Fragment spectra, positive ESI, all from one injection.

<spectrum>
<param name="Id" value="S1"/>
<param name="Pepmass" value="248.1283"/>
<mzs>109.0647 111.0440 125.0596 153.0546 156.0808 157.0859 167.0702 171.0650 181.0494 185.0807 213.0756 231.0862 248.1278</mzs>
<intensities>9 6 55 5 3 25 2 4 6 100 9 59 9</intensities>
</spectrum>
Best ion formula, uncertain: C14H18NO3+. Another ion of the same compound would help confirm this. Much of the strong signal is not assigned to this ion. Observed at 120 s.

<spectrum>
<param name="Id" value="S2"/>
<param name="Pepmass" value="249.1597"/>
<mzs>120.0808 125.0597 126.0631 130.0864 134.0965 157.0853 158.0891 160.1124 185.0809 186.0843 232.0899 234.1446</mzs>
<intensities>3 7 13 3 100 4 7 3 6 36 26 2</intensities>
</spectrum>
Best ion formula, uncertain: C14H21N2O2+. Estimated probability 0.62. Observed at 123 s.
Assigned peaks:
  m/z 125.0597 C7H9O2+
  m/z 134.0965 C9H12N+

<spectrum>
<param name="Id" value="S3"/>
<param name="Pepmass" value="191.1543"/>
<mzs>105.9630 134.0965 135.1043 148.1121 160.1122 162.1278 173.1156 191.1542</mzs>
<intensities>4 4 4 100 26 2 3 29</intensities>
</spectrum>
Ion C12H19N2+, likely [M+H]+ of C12H18N2; structure open. Estimated probability 0.74. Observed at 123 s.
Chance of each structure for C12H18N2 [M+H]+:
  0.19 2,3,7-trimethyl-5,6,8,9-tetrahydropyrido[2,3-d]azepine, Cc1cc2c(nc1C)CCN(C)CC2
  0.81 not listed
Assigned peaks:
  m/z 148.1121 C10H14N+ (C2H5N lost)
  m/z 160.1122 C11H14N+ (CH5N lost)
  m/z 191.1542 C12H19N2+ (precursor)

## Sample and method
Source: Homo sapiens
Instrument: Q Exactive
Sample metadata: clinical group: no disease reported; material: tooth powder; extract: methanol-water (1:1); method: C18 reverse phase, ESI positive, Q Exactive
Project: phase2 1000 teeth
